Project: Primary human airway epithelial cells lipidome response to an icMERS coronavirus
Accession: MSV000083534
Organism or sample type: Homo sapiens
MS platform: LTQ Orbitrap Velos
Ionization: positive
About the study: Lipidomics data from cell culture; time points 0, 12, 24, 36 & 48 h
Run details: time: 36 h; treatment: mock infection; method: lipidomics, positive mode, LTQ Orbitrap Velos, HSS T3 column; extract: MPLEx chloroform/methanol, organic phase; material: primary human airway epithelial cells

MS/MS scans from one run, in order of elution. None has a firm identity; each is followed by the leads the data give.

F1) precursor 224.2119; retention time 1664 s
93.0698 : 27.0 C7H9+
121.0644 : 39.5
125.1069 : 42.4 C7H13N2+
164.1063 : 21.9
164.1429 : 55.1 C11H18N+
165.0540 : 100.0
167.1537 : 56.8 C10H19N2+
181.1688 : 21.8 C11H21N2+
182.1532 : 69.1
206.1167 : 27.6
-> Likely formula C13H25N3 ([M+H]+, ion C13H26N3+). Estimated probability 0.82.
Chance of each structure for C13H25N3 [M+H]+: 0.11 CC(C)C1N2CC3(C)CN1CC(C)(C2)C3N; 0.89 none of these

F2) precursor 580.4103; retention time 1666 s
412.2947 : 3.6
440.2899 : 10.6 C26H38N3O3+
478.3412 : 1.4
496.3521 : 100.0 C30H46N3O3+
524.3467 : 2.5
562.3984 : 1.8
580.4093 : 15.7 precursor
-> Tentative composition C35H54N3O4+. Estimated probability 0.64.

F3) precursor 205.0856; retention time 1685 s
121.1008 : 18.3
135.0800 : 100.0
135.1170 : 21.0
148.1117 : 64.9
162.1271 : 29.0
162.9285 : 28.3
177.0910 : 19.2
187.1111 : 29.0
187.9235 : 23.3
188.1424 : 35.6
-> The ion is C12H13O3+. This scan alone may not settle the call.

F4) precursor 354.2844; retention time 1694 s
101.0960 : 1.5
103.0752 : 100.0 C5H11O2+
109.1010 : 1.1
116.0703 : 2.4
118.1224 : 1.2
119.0700 : 6.0 C5H11O3+
163.1324 : 6.0 C8H19O3+
175.1331 : 1.1
326.3409 : 3.9
336.3616 : 19.8
-> Tentative composition C17H40NO6+. Estimated probability 0.68.
Chance of each structure for C17H36O6 [M+NH4]+: 0.30 CCCCOCCOCCOCOCCOCCOCCCC; 0.70 none of these

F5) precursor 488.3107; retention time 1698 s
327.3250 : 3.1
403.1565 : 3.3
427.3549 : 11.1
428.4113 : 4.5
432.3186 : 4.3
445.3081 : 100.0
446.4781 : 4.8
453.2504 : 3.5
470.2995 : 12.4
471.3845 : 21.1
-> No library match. Ranked ion formulas (unconfirmed): C25H47NO6P+ 0.23. Precursor loses H2O to 470.2995.

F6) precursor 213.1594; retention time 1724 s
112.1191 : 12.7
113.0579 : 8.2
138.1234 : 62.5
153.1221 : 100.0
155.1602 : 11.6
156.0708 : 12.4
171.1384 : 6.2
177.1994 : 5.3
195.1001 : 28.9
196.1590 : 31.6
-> The ion is C11H21N2O2+. This scan alone may not settle the call. Some main peaks are unassigned, so the spectrum may be mixed.

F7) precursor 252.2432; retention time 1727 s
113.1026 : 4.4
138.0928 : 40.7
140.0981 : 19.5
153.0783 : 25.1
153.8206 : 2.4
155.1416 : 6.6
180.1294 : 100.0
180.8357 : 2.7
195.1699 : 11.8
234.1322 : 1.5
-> The ion is C15H30N3+. This scan alone may not settle the call. Some main peaks are unassigned, so the spectrum may be mixed.

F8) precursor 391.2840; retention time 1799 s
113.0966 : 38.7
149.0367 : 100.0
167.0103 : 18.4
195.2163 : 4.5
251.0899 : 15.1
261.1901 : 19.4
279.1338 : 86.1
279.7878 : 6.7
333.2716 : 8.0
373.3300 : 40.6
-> Tentative composition C24H39O4+. Some main peaks are unassigned, so the spectrum may be mixed.
